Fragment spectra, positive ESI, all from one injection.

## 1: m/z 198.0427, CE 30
mass=126.023; height=1.000; id=C2H8NO3S+ (loss of C3H4O2) / mass=100.113; height=0.365 / mass=108.011; height=0.072; id=C2H6NO2S+ (loss of C3H6O3) / mass=198.042; height=0.071; id=C5H12NO5S+ precursor / mass=74.097; height=0.039 / mass=156.026; height=0.037 /
mass=80.948; height=0.034 / mass=85.029; height=0.034 / mass=145.050; height=0.023 / mass=152.038; height=0.021 / mass=82.946; height=0.015 / mass=180.033; height=0.014 /
mass=127.039; height=0.014 / mass=98.984; height=0.014
-> Best ion formula, uncertain: C5H12NO5S+. Confidence 0.79. Retention 1.5 min.
Chance of each structure for C5H11NO5S [M+H]+: O=C(CCO)NCCS(=O)(=O)O (in silico), p=0.13; 3-(2-sulfoethylamino)propanoic acid, O=C(O)CCNCCS(=O)(=O)O, p=0.04; none of these, p=0.83

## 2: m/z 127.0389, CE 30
mass=127.039; height=1.000; id=C6H7O3+ precursor / mass=82.066; height=0.211 / mass=71.050; height=0.101; id=C4H7O+ (loss of C2O2) / mass=100.076; height=0.066 / mass=55.019; height=0.065; id=C3H3O+ (loss of C3H4O2) / mass=99.044; height=0.065; id=C5H7O2+ (loss of CO) /
mass=81.034; height=0.053; id=C5H5O+ (loss of CH2O2) / mass=109.029; height=0.052; id=C6H5O2+ (loss of H2O) / mass=110.061; height=0.048 / mass=53.039; height=0.022; id=C4H5+ (loss of C2H2O3) / mass=108.011; height=0.022 / mass=84.081; height=0.021 /
mass=80.051; height=0.021 / mass=85.051; height=0.020
-> The ion is C6H7O3+. Likely class: Pyrans. Confidence 1.00. Retention 1.5 min.

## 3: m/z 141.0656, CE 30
mass=123.056; height=1.000; id=C6H7N2O+ (loss of H2O) / mass=141.066; height=0.289; id=C6H9N2O2+ precursor / mass=81.046; height=0.164; id=C4H5N2+ (loss of C2H4O2) / mass=95.061; height=0.073; id=C5H7N2+ (loss of CH2O2) / mass=124.059; height=0.041 / mass=113.964; height=0.024 /
mass=131.826; height=0.013
-> [M+H]+ of C6H8N2O2; best candidate, uncertain: imidazole propionate, O=C(O)CCc1c[nH]cn1. Likely class: Azoles. Confidence 0.53. Retention 1.5 min.
Chance of each structure for C6H8N2O2 [M+H]+: imidazole propionate, O=C(O)CCc1c[nH]cn1, p=0.53; 2-(1,2-dihydropyrazin-2-yl)acetic acid, O=C(O)CC1C=NC=CN1, p=0.05; none of these, p=0.42

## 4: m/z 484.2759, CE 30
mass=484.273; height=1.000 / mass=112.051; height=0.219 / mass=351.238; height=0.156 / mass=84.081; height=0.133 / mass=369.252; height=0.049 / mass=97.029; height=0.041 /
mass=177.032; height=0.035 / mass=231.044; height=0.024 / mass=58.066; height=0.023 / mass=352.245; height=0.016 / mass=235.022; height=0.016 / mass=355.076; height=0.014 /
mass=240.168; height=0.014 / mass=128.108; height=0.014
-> Low-mass fragments fit 128.108 C7H14NO+, 112.051 C4H6N3O+, 97.029 C5H5O2+, 84.081 C5H10N+, 58.066 C3H8N+. Possible markers: 84.081 (lysine or pipecolate immonium). Tentative formulas, best first: C22H38N5O7+, score 0.09. Retention 1.5 min.

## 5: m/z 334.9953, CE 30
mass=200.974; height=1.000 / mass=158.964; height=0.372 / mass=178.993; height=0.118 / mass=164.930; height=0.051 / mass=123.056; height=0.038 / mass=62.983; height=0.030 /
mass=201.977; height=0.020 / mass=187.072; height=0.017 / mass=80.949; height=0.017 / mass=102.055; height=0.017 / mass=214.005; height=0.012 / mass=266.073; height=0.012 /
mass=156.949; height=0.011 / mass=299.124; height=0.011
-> Likely inorganic or metal-containing ion. Confidence 0.80. Retention 1.5 min.

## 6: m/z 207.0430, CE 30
mass=92.017; height=1.000; id=C2H6NOS+ / mass=88.022; height=0.576; id=C3H6NS+ / mass=130.049; height=0.448; id=C5H8NO3+ (loss of CH3NOS) / mass=189.033; height=0.316; id=C6H9N2O3S+ (loss of H2O) / mass=207.045; height=0.190; id=C6H11N2O4S+ precursor / mass=178.018; height=0.181; id=C5H8NO4S+ (loss of CH3N) /
mass=104.017; height=0.166; id=C3H6NOS+ / mass=146.982; height=0.152 / mass=74.007; height=0.149; id=C2H4NS+ / mass=76.040; height=0.133; id=C2H6NO2+ / mass=80.948; height=0.123 / mass=162.022; height=0.071; id=C5H8NO3S+ (loss of CH3NO) /
mass=161.039; height=0.064; id=C5H9N2O2S+ (loss of CH2O2) / mass=132.011; height=0.050
-> Ion C6H11N2O4S+, likely [M+H]+ of C6H10N2O4S; structure open. Likely class: Carboxylic acids and derivatives. Confidence 0.78. Retention 1.5 min.
Chance of each structure for C6H10N2O4S [M+H]+: O=C(O)CNC(=O)C1CS(=O)CN1 (in silico), p=0.13; none of these, p=0.87

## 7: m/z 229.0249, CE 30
mass=229.026; height=1.000; id=C6H10N2NaO4S+ precursor / mass=167.043; height=0.406; id=C5H8N2NaO3+ (loss of CH2OS) / mass=70.066; height=0.034; id=C4H8N+ / mass=110.022; height=0.027; id=C3H5NNaO2+ / mass=211.014; height=0.017 / mass=98.022; height=0.012 /
mass=168.047; height=0.012 / mass=172.004; height=0.010 / mass=88.076; height=0.010 / mass=132.066; height=0.008 / mass=96.996; height=0.007 / mass=156.076; height=0.007 /
mass=179.042; height=0.006 / mass=127.087; height=0.006
-> Ion C6H10N2NaO4S+, likely [M+Na]+ of C6H10N2O4S; structure open. Likely class: Carboxylic acids and derivatives. Confidence 0.74. Retention 1.5 min.
Chance of each structure for C6H10N2O4S [M+Na]+: O=C(O)CNC(=O)C1CS(=O)CN1 (in silico), p=0.19; none of these, p=0.81

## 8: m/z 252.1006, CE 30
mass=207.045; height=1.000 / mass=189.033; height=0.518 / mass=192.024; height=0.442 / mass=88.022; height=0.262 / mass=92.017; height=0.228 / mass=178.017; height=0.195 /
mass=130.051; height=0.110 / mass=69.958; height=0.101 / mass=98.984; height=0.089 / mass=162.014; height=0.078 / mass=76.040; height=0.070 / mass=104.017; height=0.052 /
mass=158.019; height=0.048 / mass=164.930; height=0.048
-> Mass differences fit C2H7N to 207.045. Low-mass fragments fit 76.040 C2H6NO2+. Retention 1.5 min.

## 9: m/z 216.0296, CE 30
mass=143.988; height=1.000 / mass=80.948; height=0.569 / mass=216.030; height=0.341; id=C6H11NNaO4S+ precursor / mass=90.978; height=0.171 / mass=154.031; height=0.086; id=C5H9NNaOS+ (loss of CH2O3) / mass=171.149; height=0.076 /
mass=142.003; height=0.065 / mass=188.925; height=0.062 / mass=55.019; height=0.050; id=C3H3O+ / mass=170.914; height=0.046 / mass=159.030; height=0.040 / mass=142.997; height=0.038 /
mass=126.023; height=0.033 / mass=170.004; height=0.031
-> Ion C6H11NNaO4S+, likely [M+Na]+ of C6H11NO4S; structure open. Likely class: Carboxylic acids and derivatives. This ion alone may not settle the call. Confidence 0.86. Retention 1.5 min.

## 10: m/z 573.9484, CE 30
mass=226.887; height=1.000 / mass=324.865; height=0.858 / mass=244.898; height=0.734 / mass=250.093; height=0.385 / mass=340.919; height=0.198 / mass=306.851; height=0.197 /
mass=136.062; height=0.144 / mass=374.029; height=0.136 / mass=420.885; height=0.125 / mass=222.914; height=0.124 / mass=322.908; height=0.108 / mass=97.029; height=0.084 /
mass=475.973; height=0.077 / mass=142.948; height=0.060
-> Likely inorganic or metal-containing ion. Confidence 0.80. Retention 1.5 min.

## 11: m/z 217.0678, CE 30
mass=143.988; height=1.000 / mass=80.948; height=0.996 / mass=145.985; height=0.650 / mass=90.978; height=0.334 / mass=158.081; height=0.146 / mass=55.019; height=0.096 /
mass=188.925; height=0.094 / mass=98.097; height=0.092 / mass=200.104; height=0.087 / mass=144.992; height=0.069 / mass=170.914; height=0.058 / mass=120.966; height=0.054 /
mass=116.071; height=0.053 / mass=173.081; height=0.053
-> Best ion formula, uncertain: C7H14NaO6+. The call may need more than this one scan. Some main peaks are unassigned, so the spectrum may be mixed. Retention 1.5 min.

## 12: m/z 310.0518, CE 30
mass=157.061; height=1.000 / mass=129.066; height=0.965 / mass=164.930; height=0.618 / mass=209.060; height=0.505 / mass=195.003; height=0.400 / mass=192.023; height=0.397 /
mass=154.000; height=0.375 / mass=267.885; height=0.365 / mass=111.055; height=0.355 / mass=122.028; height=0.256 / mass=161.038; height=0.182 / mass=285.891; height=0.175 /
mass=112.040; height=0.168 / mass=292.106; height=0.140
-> Not annotated. Retention 1.5 min.

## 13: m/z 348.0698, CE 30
mass=136.062; height=1.000; id=C5H6N5+ protonated adenine / mass=97.029; height=0.042; id=C5H5O2+ / mass=137.067; height=0.023 / mass=348.069; height=0.014; id=C10H15N5O7P+ precursor
-> [M+H]+ of C10H14N5O7P, probably adenosine 5'-monophosphate, Nc1ncnc2c1ncn2C1OC(COP(=O)(O)O)C(O)C1O. Likely class: Purine nucleotides. Confidence 0.79. Retention 1.5 min.
Chance of each structure for C10H14N5O7P [M+H]+: adenosine 5'-monophosphate, Nc1ncnc2c1ncn2C1OC(COP(=O)(O)O)C(O)C1O, p=0.79; 2'-Adenylic acid, Nc1ncnc2c1ncn2C1OC(CO)C(O)C1OP(=O)(O)O, p=0.05; 3'-AMP, Nc1ncnc2c1ncn2C1OC(CO)C(OP(=O)(O)O)C1O, p=0.04; 7-(5-O-phosphono-ribofuranosyl)-7H-purin-2-amine, N=c1nc2ncn(C3OC(COP(=O)(O)O)C(O)C3O)c2c[nH]1, p=0.03; none of these, p=0.09

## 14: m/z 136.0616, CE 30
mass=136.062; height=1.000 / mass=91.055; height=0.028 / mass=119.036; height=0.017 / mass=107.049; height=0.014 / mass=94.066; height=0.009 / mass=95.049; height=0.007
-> The ion is C5H6N5+. Possibly formed in the source. Retention 1.5 min.

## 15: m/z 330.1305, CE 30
mass=104.108; height=1.000; id=C5H14NO+ / mass=184.074; height=0.783; id=C5H15NO4P+ / mass=98.984; height=0.238; id=H4O4P+ / mass=212.976; height=0.174 / mass=330.132; height=0.136; id=C11H25NO8P+ precursor / mass=86.097; height=0.096; id=C5H12N+ /
mass=312.120; height=0.081 / mass=147.065; height=0.045; id=C6H11O4+ / mass=62.983; height=0.040 / mass=105.110; height=0.035 / mass=118.086; height=0.021 / mass=214.008; height=0.020 /
mass=258.110; height=0.020 / mass=72.081; height=0.019
-> Tentatively the lipid LPC 3:0;O (C11H24NO8P, [M+H]+). Confidence 0.76. Retention 1.5 min.

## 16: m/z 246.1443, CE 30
mass=147.077; height=1.000; id=C5H11N2O3+ (loss of C5H9NO) / mass=72.082; height=0.499; id=C4H10N+ / mass=130.051; height=0.274; id=C5H8NO3+ / mass=191.046; height=0.057 / mass=125.034; height=0.057; id=C5H5N2O2+ / mass=178.024; height=0.046 /
mass=115.051; height=0.039 / mass=129.139; height=0.039 / mass=155.045; height=0.038 / mass=228.125; height=0.035 / mass=209.054; height=0.033 / mass=229.118; height=0.030 /
mass=117.103; height=0.027 / mass=100.076; height=0.026
-> [M+H]+ of C10H19N3O4; a weak lead is H-Val-Gln-OH, CC(C)C(N)C(=O)NC(CCC(N)=O)C(=O)O or something close to it. Likely class: Carboxylic acids and derivatives. Confidence 0.63. Retention 1.5 min.
Chance of each structure for C10H19N3O4 [M+H]+: H-Val-Gln-OH, CC(C)C(N)C(=O)NC(CCC(N)=O)C(=O)O, p=0.63; none of these, p=0.37

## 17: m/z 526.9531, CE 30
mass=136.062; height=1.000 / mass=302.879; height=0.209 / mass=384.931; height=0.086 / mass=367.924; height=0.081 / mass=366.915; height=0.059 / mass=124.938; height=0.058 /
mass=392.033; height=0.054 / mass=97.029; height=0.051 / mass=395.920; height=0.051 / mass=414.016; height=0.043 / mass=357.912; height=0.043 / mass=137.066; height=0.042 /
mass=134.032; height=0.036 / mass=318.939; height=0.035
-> Low-mass fragments fit 136.062 C5H6N5+, 97.029 C5H5O2+. Possible markers: 136.062 (protonated adenine). Retention 1.5 min.

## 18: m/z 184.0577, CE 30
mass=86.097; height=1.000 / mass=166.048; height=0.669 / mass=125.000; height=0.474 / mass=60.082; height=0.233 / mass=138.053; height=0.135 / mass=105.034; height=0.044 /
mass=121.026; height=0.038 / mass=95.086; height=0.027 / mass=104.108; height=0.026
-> The ion is C6H11NNaO4+. This ion alone may not settle the call. Retention 1.6 min.

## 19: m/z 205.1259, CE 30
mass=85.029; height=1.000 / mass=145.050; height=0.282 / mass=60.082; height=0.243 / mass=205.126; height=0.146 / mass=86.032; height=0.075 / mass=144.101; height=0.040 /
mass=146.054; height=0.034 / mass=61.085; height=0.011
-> The ion is C9H18NO4+. Likely class: Carboxylic acids and derivatives. What was isolated is the M+1 isotope of that ion. Confidence 0.98. Retention 1.6 min.

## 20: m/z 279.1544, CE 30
mass=118.087; height=1.000; id=C5H12NO2+ / mass=72.082; height=0.562; id=C4H10N+ / mass=144.065; height=0.235; id=C6H10NO3+ / mass=126.055; height=0.159; id=C6H8NO2+ / mass=162.051; height=0.110 / mass=83.050; height=0.078; id=C5H7O+ /
mass=149.023; height=0.074; id=C8H5O3+ / mass=221.021; height=0.067 / mass=164.930; height=0.051 / mass=223.076; height=0.037 / mass=104.107; height=0.024 / mass=119.090; height=0.022 /
mass=163.052; height=0.013 / mass=142.949; height=0.013
-> Best ion formula, uncertain: C11H23N2O6+. Confidence 0.81. Retention 1.6 min.

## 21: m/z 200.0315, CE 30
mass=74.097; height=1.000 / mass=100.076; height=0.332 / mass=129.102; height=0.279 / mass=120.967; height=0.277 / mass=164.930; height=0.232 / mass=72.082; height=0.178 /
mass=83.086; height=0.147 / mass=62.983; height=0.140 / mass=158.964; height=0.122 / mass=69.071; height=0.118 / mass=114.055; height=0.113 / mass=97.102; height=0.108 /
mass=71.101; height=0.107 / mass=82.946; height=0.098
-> The ion is C6H11KNO4+. This ion alone may not settle the call. Some main peaks are unassigned, so the spectrum may be mixed. Retention 1.6 min.

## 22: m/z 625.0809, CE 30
mass=136.062; height=1.000; id=C5H6N5+ / mass=410.027; height=0.282 / mass=428.034; height=0.130 / mass=97.029; height=0.111; id=C5H5O2+ / mass=348.067; height=0.088 / mass=186.076; height=0.071 /
mass=138.056; height=0.062; id=C7H8NO2+ / mass=204.087; height=0.061; id=C8H14NO5+ / mass=137.066; height=0.038 / mass=448.971; height=0.035 / mass=168.066; height=0.028 / mass=508.005; height=0.023 /
mass=71.902; height=0.021 / mass=250.094; height=0.019
-> Ion C15H28N6O15P3+, likely [M+NH4]+ of C15H24N5O15P3; structure open. Likely class: Purine nucleotides. Confidence 0.75. Retention 1.6 min.

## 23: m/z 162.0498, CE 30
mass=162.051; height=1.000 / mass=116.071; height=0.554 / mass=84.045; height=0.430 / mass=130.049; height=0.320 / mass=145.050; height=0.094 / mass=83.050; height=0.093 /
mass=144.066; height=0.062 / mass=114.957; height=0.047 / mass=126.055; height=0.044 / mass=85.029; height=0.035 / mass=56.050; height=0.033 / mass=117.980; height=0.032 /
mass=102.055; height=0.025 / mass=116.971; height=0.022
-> The ion is C4H8N3O4+. Possibly formed in the source. Retention 1.6 min.

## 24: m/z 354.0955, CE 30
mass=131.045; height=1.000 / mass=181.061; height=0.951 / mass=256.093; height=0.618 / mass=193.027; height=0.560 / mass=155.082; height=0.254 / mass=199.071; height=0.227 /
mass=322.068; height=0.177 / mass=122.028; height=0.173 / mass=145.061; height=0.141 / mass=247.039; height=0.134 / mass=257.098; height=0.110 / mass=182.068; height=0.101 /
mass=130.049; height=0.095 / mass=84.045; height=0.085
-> Low-mass fragments fit 155.082 C7H11N2O2+, 145.061 C5H9N2O3+. Tentative formulas, best first: C13H17N5O5P+, score 0.40; C11H20N3O8S+, score 0.34. Retention 1.6 min.

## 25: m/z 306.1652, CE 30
mass=130.049; height=1.000; id=C5H8NO3+ / mass=172.060; height=0.523 / mass=189.087; height=0.322; id=C7H13N2O4+ / mass=118.087; height=0.141; id=C5H12NO2+ / mass=84.045; height=0.127; id=C4H6NO+ / mass=129.066; height=0.108; id=C5H9N2O2+ /
mass=177.032; height=0.107 / mass=171.077; height=0.094; id=C7H11N2O3+ / mass=72.082; height=0.076; id=C4H10N+ / mass=147.077; height=0.064; id=C5H11N2O3+ / mass=143.082; height=0.055; id=C6H11N2O2+ / mass=235.796; height=0.027 /
mass=131.054; height=0.027 / mass=144.066; height=0.025
-> Ion C12H24N3O6+, likely [M+NH4]+ of C12H20N2O6; structure open. Likely class: Carboxylic acids and derivatives. Confidence 0.76. Retention 1.6 min.

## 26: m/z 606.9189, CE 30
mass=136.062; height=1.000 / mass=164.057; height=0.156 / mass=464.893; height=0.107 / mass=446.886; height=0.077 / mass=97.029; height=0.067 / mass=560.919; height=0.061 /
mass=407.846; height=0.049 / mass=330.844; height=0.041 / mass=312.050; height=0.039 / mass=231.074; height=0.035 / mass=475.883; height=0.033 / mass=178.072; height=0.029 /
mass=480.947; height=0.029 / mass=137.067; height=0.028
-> Low-mass fragments fit 164.057 C6H6N5O+, 136.062 C5H6N5+, 97.029 C5H5O2+. Possible markers: 136.062 (protonated adenine). Retention 1.6 min.

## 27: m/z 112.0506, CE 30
mass=112.051; height=1.000; id=C4H6N3O+ precursor / mass=95.025; height=0.074; id=C4H3N2O+ (loss of NH3) / mass=69.046; height=0.032; id=C3H5N2+ (loss of HNCO) / mass=70.030; height=0.013; id=C3H4NO+ (loss of CH2N2) / mass=94.041; height=0.010; id=C4H4N3+ (loss of H2O) / mass=55.055; height=0.009 /
mass=84.045; height=0.008 / mass=83.087; height=0.006 / mass=82.054; height=0.006 / mass=96.008; height=0.006 / mass=85.065; height=0.005 / mass=67.055; height=0.005 /
mass=64.093; height=0.005
-> [M+H]+ of C4H5N3O; a weak lead is Cytosine, N=c1ccnc(O)[nH]1 or something close to it. Likely class: Diazines. Confidence 0.53. Retention 1.6 min.
Chance of each structure for C4H5N3O [M+H]+: Cytosine, N=c1ccnc(O)[nH]1, p=0.48; Isocytosine, Nc1nc(=O)cc[nH]1, p=0.09; 1,3-dihydro-1,3,5-triazepin-2-one, O=C1NC=CN=CN1, p=0.07; none of these, p=0.36

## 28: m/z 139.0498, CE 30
mass=139.051; height=1.000; id=C6H7N2O2+ precursor / mass=121.040; height=0.438; id=C6H5N2O+ (loss of H2O) / mass=122.060; height=0.088 / mass=95.061; height=0.082; id=C5H7N2+ (loss of CO2) / mass=93.045; height=0.040; id=C5H5N2+ (loss of CH2O2) / mass=94.066; height=0.013 /
mass=108.011; height=0.012 / mass=127.151; height=0.012 / mass=108.145; height=0.011
-> [M+H]+ of C6H6N2O2, probably Urocanic acid, O=C(O)C=Cc1cnc[nH]1. Likely class: Azoles. Confidence 0.79. Retention 1.6 min.
Chance of each structure for C6H6N2O2 [M+H]+: Urocanic acid, O=C(O)C=Cc1cnc[nH]1, p=0.79; none of these, p=0.21

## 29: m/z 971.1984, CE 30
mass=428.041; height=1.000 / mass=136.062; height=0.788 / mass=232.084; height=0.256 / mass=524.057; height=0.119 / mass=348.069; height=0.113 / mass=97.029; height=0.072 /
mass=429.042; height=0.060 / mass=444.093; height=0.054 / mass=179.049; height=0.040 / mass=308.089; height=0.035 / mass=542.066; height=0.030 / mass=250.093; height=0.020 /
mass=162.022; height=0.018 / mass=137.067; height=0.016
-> Low-mass fragments fit 136.062 C5H6N5+, 97.029 C5H5O2+. Possible markers: 136.062 (protonated adenine). Retention 1.6 min.

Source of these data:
Sample origin: Homo sapiens
Acquired on: Agilent 6545 QTOF
Preparation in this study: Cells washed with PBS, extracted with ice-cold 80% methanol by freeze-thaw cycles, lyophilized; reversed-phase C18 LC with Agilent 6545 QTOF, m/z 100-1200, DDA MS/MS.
Material: breast cancer cells
Strain: MDA-MB-231
Genotype: control (empty vector)
Extract: 80% methanol
This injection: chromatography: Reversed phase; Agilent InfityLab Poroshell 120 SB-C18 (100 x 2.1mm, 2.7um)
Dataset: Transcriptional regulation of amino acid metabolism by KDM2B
